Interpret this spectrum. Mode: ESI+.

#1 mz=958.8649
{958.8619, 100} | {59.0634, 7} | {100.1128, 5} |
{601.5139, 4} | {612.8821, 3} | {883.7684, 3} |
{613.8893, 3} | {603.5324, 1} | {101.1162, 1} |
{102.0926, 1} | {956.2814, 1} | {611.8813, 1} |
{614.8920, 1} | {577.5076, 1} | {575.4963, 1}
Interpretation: Best ion formula, uncertain: C61H114NO6+. The selected precursor is its M+2 isotope peak. RT 10.5 min.

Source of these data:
Source: Homo sapiens
Study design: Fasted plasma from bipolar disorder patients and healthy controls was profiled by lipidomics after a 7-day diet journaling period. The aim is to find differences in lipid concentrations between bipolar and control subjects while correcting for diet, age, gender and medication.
Clinical group: healthy control
Material: fasted plasma
Method: positive mode QTOF
Study: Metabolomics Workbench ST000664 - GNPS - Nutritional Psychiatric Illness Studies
